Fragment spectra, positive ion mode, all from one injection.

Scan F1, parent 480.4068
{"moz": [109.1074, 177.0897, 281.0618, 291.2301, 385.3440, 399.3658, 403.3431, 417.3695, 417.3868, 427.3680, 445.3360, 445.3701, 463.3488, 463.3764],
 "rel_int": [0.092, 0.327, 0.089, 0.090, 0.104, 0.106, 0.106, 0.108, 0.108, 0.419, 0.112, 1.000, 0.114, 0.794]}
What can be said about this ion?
Tentative composition C29H54NO4+. (p = 0.70). Observed at 10.0 min.
Fragment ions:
m/z 291.2301 C19H31O2+
m/z 385.3440 C27H45O+
m/z 399.3658 C28H47O+
m/z 445.3701 C29H49O3+
m/z 463.3764 C29H51O4+

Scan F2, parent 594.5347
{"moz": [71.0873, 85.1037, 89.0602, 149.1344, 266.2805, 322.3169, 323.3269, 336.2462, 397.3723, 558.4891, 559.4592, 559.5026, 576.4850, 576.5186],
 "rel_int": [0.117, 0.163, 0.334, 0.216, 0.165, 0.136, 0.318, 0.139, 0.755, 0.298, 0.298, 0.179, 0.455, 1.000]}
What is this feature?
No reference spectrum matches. Formula: undetermined. Low-mass fragments fit 149.1344 C11H17+, 89.0602 C4H9O2+. Often a marker: 89.0602 (polyethylene glycol unit); isomers are possible. Observed at 10.0 min.

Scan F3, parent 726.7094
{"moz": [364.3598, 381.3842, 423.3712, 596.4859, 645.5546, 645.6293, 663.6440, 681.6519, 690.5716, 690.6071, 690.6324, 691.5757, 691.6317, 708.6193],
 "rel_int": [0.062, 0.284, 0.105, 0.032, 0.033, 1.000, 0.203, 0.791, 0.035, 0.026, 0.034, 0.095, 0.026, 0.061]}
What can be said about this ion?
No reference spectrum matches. Candidate ion formulas, none certain: C49H92NO2+ (49% of fragment height). Neutral losses: C2H7N to 681.6519. Observed at 10.0 min.

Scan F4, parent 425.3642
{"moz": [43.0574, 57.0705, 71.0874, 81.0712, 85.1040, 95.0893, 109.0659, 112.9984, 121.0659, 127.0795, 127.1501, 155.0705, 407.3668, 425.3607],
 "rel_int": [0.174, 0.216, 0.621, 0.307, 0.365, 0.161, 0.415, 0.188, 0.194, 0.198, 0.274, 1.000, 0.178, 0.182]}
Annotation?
C26H49O4+; most likely C26H48O4 as [M+H]+. No structure assigned. This scan alone may not settle the call. (p = 0.89). Observed at 10.0 min.
Ranked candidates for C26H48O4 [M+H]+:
DINCH, CC(C)CCCCCCOC(=O)C1CCCCC1C(=O)OCCCCCCC(C)C: 0.36
CC(C)CCCCCCCCCCCCCCCOC(=O)C1CCCCC1C(=O)O: 0.09
none of these: 0.55
Fragment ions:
m/z 57.0705 C4H9+
m/z 81.0712 C6H9+
m/z 109.0659 C7H9O+
m/z 121.0659 C8H9O+
m/z 155.0705 C8H11O3+
m/z 425.3607 precursor

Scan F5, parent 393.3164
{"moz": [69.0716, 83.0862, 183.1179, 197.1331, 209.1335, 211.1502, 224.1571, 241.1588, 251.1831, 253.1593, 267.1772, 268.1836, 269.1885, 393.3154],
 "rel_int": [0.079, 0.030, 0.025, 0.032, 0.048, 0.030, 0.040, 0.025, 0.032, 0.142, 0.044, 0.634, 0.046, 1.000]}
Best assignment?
[M+H]+ of C28H40O; best candidate, uncertain: Ergosta-4,6,8(14),22-tetraen-3-one, CC(C)C(C)C=CC(C)C1CCC2=C3C=CC4=CC(=O)CCC4(C)C3CCC21C. (p = 0.66). Observed at 10.0 min.
Ranked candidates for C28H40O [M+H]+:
Ergosta-4,6,8(14),22-tetraen-3-one, CC(C)C(C)C=CC(C)C1CCC2=C3C=CC4=CC(=O)CCC4(C)C3CCC21C: 0.66
none of these: 0.34
Fragment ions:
m/z 83.0862 C6H11+
m/z 197.1331 C15H17+
m/z 209.1335 C16H17+
m/z 211.1502 C16H19+
m/z 253.1593 C18H21O+
m/z 267.1772 C19H23O+
m/z 393.3154 precursor

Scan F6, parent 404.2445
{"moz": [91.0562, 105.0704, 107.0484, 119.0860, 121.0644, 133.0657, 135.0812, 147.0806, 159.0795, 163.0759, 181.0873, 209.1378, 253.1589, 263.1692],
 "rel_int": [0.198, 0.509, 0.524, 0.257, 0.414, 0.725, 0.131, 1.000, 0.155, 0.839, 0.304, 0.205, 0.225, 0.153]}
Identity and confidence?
C23H34NO5+; most likely C23H33NO5 as [M+H]+. No structure assigned. (p = 0.86). Observed at 10.0 min.
Fragment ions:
m/z 105.0704 C8H9+
m/z 107.0484 C7H7O+
m/z 119.0860 C9H11+
m/z 121.0644 C8H9O+
m/z 133.0657 C9H9O+
m/z 135.0812 C9H11O+
m/z 147.0806 C10H11O+
m/z 159.0795 C11H11O+
m/z 163.0759 C10H11O2+
m/z 181.0873 C10H13O3+
m/z 209.1378 C9H21O5+
m/z 253.1589 C18H21O+

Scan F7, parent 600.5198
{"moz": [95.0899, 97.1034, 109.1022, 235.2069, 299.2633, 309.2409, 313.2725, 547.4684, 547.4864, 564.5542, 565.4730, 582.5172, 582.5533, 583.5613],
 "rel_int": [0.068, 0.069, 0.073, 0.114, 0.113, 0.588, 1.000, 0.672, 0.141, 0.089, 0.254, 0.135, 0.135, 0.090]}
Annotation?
Tentative composition C35H70NO6+. (p = 0.51). Observed at 10.0 min.
Fragment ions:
m/z 109.1022 C8H13+
m/z 235.2069 C16H27O+
m/z 309.2409 C19H33O3+
m/z 313.2725 C19H37O3+

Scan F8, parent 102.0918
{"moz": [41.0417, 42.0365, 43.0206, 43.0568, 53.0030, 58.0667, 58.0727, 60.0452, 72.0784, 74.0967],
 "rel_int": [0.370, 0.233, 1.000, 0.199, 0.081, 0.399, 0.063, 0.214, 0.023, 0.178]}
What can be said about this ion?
Composition C5H12NO+; not identified further. Much of the strong signal is not assigned to this ion. Observed at 10.1 min.

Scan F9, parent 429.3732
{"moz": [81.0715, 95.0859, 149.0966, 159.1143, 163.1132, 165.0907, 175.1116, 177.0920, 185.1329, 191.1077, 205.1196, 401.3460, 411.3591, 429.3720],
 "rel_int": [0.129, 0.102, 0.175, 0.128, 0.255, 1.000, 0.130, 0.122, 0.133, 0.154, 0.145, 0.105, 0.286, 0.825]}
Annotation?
C29H49O2+; most likely C29H48O2 as [M+H]+. No structure assigned. (p = 0.84). Observed at 10.1 min.
Ranked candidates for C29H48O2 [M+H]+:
Cc1c(C)c2c(c(C)c1O)C=CC(C)(CCCC(C)CCCC(C)CCCC(C)C)O2: 0.14
CCC(CCC(C)C1CCC2C3C(=O)C=C4CC(O)CCC4(C)C3CCC12C)C(C)C: 0.08
Stigmastane-3,6-dione, CCC(CCC(C)C1CCC2C3CC(=O)C4CC(=O)CCC4(C)C3CCC12C)C(C)C: 0.04
none of these: 0.74
Fragment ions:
m/z 81.0715 C6H9+
m/z 95.0859 C7H11+
m/z 149.0966 C10H13O+
m/z 163.1132 C11H15O+
m/z 165.0907 C10H13O2+
m/z 175.1116 C12H15O+
m/z 177.0920 C11H13O2+
m/z 185.1329 C14H17+
m/z 191.1077 C12H15O2+
m/z 401.3460 C27H45O2+
m/z 429.3720 precursor

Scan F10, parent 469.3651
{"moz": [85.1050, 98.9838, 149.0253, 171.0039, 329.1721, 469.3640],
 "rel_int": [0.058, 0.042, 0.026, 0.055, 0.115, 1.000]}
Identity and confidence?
Tentative composition C29H50NaO3+. This ion alone may not settle the call. Observed at 10.1 min.

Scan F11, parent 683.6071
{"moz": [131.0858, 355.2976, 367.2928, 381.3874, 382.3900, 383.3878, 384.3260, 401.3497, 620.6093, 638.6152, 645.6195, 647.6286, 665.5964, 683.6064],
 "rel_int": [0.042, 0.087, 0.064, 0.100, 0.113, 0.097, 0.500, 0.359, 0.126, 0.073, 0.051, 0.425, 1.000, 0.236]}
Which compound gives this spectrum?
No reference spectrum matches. Formula: undetermined. Neutral losses: H2O to 665.5964, HCl to 647.6286. Observed at 10.1 min.

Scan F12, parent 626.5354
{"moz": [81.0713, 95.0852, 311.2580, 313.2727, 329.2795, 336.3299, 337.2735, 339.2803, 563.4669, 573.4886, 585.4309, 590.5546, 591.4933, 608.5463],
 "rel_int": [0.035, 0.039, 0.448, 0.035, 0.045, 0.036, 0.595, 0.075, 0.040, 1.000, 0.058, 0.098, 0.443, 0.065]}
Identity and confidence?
C37H72NO6+; most likely C37H68O6 as [M+NH4]+. No structure assigned. Class: Glycerolipids. (p = 0.84). Observed at 10.1 min.
Ranked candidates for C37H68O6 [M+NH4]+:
CCCCCCC(O)CC=CCCCCCCCC(=O)OCOC(=O)CCCCCCCC=CCC(O)CCCCCC: 0.06
none of these: 0.94
Fragment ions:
m/z 311.2580 C19H35O3+
m/z 337.2735 C21H37O3+
m/z 573.4886 C37H65O4+

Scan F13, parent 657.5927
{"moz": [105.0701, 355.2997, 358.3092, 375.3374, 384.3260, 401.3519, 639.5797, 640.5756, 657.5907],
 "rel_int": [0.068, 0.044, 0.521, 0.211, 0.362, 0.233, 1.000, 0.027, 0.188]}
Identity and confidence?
C42H77N2O3+; most likely C42H76N2O3 as [M+H]+. No structure assigned. Class: Fatty Acyls. (p = 0.85). Observed at 10.1 min.
Fragment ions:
m/z 105.0701 C8H9+
m/z 358.3092 C24H40NO+
m/z 375.3374 C24H43N2O+
m/z 384.3260 C26H42NO+
m/z 401.3519 C26H45N2O+
m/z 639.5797 C42H75N2O2+
m/z 657.5907 precursor

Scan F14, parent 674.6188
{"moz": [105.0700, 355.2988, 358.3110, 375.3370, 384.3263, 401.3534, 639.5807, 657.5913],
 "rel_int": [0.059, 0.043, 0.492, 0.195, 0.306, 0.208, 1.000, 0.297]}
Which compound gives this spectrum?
Tentative composition C42H80N3O3+. This ion alone may not settle the call. (p = 0.78). Observed at 10.1 min.
Fragment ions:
m/z 105.0700 C8H9+
m/z 358.3110 C24H40NO+
m/z 375.3370 C24H43N2O+
m/z 384.3263 C21H42N3O3+
m/z 401.3534 C26H45N2O+
m/z 639.5807 C42H75N2O2+
m/z 657.5913 C42H77N2O3+

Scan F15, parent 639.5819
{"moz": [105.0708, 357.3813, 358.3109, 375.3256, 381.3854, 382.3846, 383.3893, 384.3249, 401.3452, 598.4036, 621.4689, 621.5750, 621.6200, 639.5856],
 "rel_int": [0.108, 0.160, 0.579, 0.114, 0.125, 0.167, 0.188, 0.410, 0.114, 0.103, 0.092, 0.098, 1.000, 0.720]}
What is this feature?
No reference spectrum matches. Formula: undetermined. Low-mass fragments fit 105.0708 C8H9+. Observed at 10.1 min.

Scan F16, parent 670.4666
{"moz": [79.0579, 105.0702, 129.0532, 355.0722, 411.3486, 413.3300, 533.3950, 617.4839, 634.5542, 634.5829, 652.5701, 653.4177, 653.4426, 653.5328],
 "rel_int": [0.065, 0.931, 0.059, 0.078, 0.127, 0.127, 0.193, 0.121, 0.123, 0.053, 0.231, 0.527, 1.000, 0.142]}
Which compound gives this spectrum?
[M+NH4]+ of C40H60O7; a weak lead is CCCCCCCCCCCCCCCCCC(=O)OCC(O)C1OC(c2ccc(C)cc2)OC2COC(c3ccc(C)cc3)OC21 or something close to it. This scan alone may not settle the call. (p = 0.54). Observed at 10.1 min.
Ranked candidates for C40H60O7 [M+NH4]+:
CCCCCCCCCCCCCCCCCC(=O)OCC(O)C1OC(c2ccc(C)cc2)OC2COC(c3ccc(C)cc3)OC21: 0.54
none of these: 0.46
Fragment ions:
m/z 105.0702 C8H9+
m/z 411.3486 C25H47O4+
m/z 653.4426 C40H61O7+

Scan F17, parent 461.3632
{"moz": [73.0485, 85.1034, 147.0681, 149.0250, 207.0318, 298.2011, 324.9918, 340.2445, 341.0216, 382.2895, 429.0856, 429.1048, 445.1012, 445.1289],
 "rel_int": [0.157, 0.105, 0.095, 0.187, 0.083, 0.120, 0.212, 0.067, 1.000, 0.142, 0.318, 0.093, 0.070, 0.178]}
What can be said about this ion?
Reads as siloxane background ion. (p = 0.95). Observed at 10.1 min.

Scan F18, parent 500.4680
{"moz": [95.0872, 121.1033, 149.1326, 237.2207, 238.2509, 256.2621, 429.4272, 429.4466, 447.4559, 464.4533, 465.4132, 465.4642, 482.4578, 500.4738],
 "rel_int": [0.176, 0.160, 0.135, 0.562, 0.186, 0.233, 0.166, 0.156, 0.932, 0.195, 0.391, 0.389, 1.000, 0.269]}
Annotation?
Tentative composition C30H62NO4+. This scan alone may not settle the call. Observed at 10.1 min.

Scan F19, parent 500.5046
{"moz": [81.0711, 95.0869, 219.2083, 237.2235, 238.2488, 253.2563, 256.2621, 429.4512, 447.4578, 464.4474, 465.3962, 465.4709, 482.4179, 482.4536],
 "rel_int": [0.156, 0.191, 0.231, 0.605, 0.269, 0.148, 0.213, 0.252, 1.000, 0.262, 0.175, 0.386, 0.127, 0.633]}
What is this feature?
Tentative composition C31H66NO3+. This ion alone may not settle the call. (p = 0.69). Observed at 10.1 min.
Fragment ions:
m/z 81.0711 C6H9+
m/z 95.0869 C7H11+
m/z 237.2235 C16H29O+
m/z 256.2621 C16H34NO+
m/z 447.4578 C31H59O+
m/z 465.4709 C31H61O2+

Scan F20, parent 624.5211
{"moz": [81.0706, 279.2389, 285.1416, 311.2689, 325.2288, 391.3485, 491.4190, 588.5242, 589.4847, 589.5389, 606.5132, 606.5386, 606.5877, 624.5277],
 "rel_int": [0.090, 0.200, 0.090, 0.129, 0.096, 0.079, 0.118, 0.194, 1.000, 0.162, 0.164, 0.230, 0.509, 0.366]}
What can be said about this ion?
Tentative composition C37H70NO6+. Observed at 10.1 min.

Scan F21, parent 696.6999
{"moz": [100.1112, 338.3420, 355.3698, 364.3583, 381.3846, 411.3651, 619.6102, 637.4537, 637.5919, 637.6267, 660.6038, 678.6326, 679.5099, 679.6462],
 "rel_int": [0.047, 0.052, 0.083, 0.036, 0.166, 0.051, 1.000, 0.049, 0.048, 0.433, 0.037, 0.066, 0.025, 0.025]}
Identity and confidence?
Reads as inorganic or metal-containing ion. (p = 0.80). Observed at 10.1 min.

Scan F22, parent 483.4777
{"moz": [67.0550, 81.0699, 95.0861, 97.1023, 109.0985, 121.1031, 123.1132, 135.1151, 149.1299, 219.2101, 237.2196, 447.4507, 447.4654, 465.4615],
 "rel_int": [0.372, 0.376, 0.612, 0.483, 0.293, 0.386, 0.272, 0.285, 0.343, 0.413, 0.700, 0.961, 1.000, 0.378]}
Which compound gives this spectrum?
Tentative composition C31H63O3+. This scan alone may not settle the call. Observed at 10.1 min.

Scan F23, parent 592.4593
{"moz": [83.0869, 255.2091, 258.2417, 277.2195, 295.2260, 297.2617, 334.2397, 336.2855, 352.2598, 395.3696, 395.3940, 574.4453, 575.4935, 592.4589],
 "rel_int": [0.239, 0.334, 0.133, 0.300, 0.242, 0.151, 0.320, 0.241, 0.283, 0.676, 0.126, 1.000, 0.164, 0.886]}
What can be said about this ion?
Tentative composition C35H62NO6+. This scan alone may not settle the call. (p = 0.79). Observed at 10.1 min.
Fragment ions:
m/z 83.0869 C6H11+
m/z 255.2091 C19H27+
m/z 258.2417 C15H32NO2+
m/z 277.2195 C18H29O2+
m/z 295.2260 C18H31O3+
m/z 334.2397 C20H32NO3+
m/z 395.3696 C29H47+
m/z 574.4453 C35H60NO5+
m/z 592.4589 precursor

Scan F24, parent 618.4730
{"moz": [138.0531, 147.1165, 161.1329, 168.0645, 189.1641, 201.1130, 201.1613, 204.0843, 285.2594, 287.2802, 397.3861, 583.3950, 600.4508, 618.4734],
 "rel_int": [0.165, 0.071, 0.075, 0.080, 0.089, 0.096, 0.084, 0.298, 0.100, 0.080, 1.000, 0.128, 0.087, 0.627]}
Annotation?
Tentative composition C37H64NO6+. (p = 0.70). Observed at 10.1 min.
Fragment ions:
m/z 147.1165 C11H15+
m/z 161.1329 C12H17+
m/z 168.0645 C8H10NO3+
m/z 189.1641 C14H21+
m/z 201.1130 C10H17O4+
m/z 285.2594 C21H33+
m/z 397.3861 C29H49+
m/z 618.4734 precursor

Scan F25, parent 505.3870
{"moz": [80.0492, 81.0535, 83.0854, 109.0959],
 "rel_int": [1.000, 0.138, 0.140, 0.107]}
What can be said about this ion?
Tentative composition C29H54NaO5+. This ion alone may not settle the call. Observed at 10.1 min.

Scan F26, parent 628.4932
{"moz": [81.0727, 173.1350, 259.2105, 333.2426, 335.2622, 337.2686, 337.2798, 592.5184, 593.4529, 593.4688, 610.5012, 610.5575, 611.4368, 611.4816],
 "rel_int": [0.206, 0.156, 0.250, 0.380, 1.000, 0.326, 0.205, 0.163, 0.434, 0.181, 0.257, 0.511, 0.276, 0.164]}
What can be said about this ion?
Tentative composition C39H66NO5+. Observed at 10.1 min.

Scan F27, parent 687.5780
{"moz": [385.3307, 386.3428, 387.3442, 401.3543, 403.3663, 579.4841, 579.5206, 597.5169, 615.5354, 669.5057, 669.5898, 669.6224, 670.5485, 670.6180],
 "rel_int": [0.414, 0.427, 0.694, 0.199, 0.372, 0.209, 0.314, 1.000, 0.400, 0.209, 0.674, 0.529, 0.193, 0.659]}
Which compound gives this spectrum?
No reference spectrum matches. Formula: undetermined. Neutral losses: NH3 to 670.5485. Observed at 10.1 min.

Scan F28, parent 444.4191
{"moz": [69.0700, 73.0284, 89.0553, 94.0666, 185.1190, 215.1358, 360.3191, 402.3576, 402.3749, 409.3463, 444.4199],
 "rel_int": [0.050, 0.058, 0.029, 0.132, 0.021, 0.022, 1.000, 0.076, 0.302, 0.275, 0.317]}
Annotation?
C30H54NO+; most likely C30H53NO as [M+H]+. No structure assigned. Much of the strong signal is not assigned to this ion. Observed at 10.1 min.

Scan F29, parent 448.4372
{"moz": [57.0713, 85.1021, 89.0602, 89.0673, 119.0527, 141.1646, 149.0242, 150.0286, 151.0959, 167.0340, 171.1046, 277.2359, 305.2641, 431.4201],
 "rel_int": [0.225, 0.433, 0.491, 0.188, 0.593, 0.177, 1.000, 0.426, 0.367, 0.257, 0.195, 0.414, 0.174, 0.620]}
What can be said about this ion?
Tentative composition C26H58NO4+. This scan alone may not settle the call. Observed at 10.1 min.

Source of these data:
Source given for the study: unidentified soil organisms
Mass spectrometer: TripleTOF 5600
Method: positive mode, TripleTOF 5600
Material: soil
Title: Nitrogen deposition soil samples
